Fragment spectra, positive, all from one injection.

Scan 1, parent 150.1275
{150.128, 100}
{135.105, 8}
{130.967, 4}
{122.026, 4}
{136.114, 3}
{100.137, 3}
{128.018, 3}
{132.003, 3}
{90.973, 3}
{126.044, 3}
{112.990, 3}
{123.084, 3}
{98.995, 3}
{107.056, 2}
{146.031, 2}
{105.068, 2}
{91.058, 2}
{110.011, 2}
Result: Ion formula probably C10H16N+. RT 2.5 min.

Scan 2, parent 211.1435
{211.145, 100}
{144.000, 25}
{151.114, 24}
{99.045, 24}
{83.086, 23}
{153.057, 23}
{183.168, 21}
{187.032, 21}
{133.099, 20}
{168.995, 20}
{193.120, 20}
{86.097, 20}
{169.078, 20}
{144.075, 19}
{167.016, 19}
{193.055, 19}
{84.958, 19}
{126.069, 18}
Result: Ion formula probably C11H19N2O2+. Another ion of the same compound would help confirm this. RT 2.6 min.

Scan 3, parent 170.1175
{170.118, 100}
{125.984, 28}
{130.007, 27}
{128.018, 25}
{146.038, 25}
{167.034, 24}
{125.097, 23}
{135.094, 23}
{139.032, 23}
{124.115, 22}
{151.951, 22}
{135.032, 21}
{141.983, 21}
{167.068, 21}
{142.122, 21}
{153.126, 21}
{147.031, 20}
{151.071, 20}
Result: Ion formula probably C9H16NO2+. Some main peaks are unassigned, so the spectrum may be mixed. RT 2.6 min.

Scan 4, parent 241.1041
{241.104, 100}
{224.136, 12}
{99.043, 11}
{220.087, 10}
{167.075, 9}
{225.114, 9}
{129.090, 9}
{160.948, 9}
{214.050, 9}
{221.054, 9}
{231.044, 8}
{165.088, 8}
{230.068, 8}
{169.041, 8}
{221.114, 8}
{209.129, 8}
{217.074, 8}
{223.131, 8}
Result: Ion formula probably C12H17O5+. May be an in-source fragment. RT 2.7 min.

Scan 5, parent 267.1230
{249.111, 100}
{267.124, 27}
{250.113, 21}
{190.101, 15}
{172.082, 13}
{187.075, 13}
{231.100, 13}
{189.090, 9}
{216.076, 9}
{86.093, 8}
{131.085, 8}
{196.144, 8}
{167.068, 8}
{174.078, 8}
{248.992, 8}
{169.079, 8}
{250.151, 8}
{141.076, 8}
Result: Ion formula probably C14H19O5+. This scan alone may not settle the call. RT 2.8 min.
Annotated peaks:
  267.124 precursor
  249.111 C14H17O4+ (H2O lost)
  231.100 C14H15O3+ (2 H2O lost)
  189.090 C12H13O2+ (C2H6O3 lost)
  187.075 C12H11O2+ (C2H8O3 lost)
  131.085 C10H11+

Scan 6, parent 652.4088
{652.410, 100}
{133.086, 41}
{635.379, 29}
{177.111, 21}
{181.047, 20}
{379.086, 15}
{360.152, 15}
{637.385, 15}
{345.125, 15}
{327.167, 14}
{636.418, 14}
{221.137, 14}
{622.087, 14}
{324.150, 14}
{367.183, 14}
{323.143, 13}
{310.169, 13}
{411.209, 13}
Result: Ion formula probably C28H62NO15+. RT 3.0 min.

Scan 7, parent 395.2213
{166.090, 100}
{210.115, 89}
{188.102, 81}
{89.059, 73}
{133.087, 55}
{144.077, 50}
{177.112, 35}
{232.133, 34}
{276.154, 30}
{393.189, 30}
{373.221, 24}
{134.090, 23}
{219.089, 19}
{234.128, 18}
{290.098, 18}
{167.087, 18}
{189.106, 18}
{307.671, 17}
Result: Ion formula probably C18H35O9+. Another ion of the same compound would help confirm this. RT 3.2 min.

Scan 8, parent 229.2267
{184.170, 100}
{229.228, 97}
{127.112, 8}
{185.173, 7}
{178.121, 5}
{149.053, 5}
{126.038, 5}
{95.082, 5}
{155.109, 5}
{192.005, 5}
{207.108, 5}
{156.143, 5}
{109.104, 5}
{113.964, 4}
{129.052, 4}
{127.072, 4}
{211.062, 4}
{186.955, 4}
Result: Ion formula probably C13H29N2O+. This spectrum alone may not be enough to confirm it. RT 3.3 min.
Annotated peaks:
  229.228 precursor
  184.170 C11H22NO+ (C2H7N lost)
  127.112 C8H15O+
Structure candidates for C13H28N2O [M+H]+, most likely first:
  N-[3-(dimethylamino)propyl]octanamide, CCCCCCCC(=O)NCCCN(C)C: 0.48
  other: 0.52

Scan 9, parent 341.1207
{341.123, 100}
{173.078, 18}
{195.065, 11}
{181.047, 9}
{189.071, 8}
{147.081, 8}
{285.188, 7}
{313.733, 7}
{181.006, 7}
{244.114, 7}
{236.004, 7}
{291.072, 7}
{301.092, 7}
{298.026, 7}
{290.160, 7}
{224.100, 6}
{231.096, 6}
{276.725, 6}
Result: Ion formula probably C14H22NaO8+. RT 3.3 min.

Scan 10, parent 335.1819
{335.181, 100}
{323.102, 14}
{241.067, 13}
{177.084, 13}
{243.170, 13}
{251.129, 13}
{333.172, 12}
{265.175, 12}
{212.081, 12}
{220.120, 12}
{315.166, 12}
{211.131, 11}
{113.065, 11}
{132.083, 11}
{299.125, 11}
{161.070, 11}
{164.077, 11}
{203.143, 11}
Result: Ion formula probably C17H28NaO5+. This spectrum alone may not be enough to confirm it. RT 3.4 min.

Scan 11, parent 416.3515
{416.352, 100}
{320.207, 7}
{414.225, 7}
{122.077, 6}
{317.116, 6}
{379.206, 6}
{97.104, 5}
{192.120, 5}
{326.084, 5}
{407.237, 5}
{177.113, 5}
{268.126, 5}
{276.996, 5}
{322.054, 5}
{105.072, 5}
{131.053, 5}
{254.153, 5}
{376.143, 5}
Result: Ion formula probably C27H46NO2+. RT 3.6 min.

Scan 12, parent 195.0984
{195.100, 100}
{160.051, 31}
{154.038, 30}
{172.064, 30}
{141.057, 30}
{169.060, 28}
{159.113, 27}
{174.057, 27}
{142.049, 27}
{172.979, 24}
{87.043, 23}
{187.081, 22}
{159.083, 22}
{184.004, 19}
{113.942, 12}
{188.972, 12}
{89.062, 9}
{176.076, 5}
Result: The ion is C9H16NaO3+. Another ion of the same compound would help confirm this. Some main peaks are unassigned, so the spectrum may be mixed. RT 3.9 min.

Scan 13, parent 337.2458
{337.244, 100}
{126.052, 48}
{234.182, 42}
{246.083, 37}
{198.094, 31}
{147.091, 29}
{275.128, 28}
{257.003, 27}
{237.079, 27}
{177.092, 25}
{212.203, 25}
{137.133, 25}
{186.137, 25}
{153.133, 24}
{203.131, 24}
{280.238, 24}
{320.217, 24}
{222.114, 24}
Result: The ion is C17H34N2NaO3+. Another ion of the same compound would help confirm this. RT 4.0 min.

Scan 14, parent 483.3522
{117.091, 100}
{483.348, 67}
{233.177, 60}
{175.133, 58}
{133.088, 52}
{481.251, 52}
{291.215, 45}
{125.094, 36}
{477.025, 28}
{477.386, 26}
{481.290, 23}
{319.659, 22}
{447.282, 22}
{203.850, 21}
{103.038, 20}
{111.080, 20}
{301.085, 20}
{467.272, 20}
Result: [M+H]+ of C24H50O9; best candidate, uncertain: PPG (8), CC(O)COC(C)COC(C)COC(C)COC(C)COC(C)COC(C)COC(C)CO. Some main peaks are unassigned, so the spectrum may be mixed. RT 4.3 min.

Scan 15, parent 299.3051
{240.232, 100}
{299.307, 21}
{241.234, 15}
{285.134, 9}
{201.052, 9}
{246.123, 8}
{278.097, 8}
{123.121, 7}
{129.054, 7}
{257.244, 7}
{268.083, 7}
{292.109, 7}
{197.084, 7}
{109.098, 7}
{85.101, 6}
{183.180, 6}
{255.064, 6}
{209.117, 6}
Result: Ion formula probably C18H39N2O+. RT 4.8 min.
Annotated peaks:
  299.307 precursor
  240.232 C15H30NO+ (C3H9N lost)
  85.101 C6H13+
Structure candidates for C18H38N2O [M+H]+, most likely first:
  N-[3-(propylamino)propyl]dodecanamide, CCCCCCCCCCCC(=O)NCCCNCCC: 0.15
  other: 0.85

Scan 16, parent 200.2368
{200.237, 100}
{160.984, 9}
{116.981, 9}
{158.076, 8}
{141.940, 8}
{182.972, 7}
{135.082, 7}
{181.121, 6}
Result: Ion formula probably C13H30N+. RT 5.0 min.

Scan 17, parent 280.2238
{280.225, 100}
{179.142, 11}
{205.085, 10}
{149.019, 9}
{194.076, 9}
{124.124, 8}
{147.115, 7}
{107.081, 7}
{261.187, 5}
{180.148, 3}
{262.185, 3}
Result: Ion formula probably C15H31NNaO2+. Another ion of the same compound would help confirm this. RT 5.6 min.

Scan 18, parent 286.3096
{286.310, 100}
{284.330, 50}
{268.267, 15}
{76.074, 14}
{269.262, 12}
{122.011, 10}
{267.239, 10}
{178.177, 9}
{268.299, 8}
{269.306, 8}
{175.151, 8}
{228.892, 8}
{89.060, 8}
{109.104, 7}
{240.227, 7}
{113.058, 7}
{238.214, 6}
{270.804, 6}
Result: Ion formula probably C18H40NO+. This spectrum alone may not be enough to confirm it. RT 6.3 min.

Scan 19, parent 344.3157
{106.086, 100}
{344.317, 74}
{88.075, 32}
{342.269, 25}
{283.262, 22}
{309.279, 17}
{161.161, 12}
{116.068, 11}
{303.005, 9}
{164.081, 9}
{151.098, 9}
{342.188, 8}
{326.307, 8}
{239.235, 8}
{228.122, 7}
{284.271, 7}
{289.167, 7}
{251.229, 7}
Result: Likely formula C20H41NO3 ([M+H]+, ion C20H42NO3+). Likely class: Fatty Acyls. RT 6.7 min.
Annotated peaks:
  344.317 precursor
  326.307 C20H40NO2+ (H2O lost)
  309.279 C20H37O2+ (H2O + NH3 lost)
  283.262 C18H35O2+ (C2H7NO lost)
  239.235 C16H31O+
  106.086 C4H12NO2+
  88.075 C4H10NO+
Structure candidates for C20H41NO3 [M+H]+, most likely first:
  N,N-bis(2-hydroxyethyl)hexadecanamide, CCCCCCCCCCCCCCCC(=O)N(CCO)CCO: 0.45
  other: 0.55

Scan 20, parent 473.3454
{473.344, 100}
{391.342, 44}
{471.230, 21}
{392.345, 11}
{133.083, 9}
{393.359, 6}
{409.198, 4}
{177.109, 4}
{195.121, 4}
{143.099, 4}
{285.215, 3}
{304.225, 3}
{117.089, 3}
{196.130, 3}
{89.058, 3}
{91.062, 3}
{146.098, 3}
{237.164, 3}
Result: Ion formula probably C24H50NaO7+. Another ion of the same compound would help confirm this. RT 6.8 min.

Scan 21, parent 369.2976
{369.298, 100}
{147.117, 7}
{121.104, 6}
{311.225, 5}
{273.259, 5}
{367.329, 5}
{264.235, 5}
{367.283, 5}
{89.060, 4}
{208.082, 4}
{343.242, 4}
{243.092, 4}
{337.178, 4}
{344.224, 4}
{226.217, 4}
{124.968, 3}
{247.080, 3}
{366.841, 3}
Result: Ion formula probably C20H42NaO4+. Another ion of the same compound would help confirm this. RT 7.6 min.

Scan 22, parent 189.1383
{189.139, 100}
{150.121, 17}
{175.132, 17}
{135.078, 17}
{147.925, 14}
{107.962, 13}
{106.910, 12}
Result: Ion formula probably C12H17N2+. This scan alone may not settle the call. RT 9.8 min.

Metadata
Source: Homo sapiens
MS platform: maXis
Extract: ethanol-water (1:1)
Time: 4 months after first collection (Time2)
Material: phone surface swab
Method: maXis Impact, ESI positive
Project: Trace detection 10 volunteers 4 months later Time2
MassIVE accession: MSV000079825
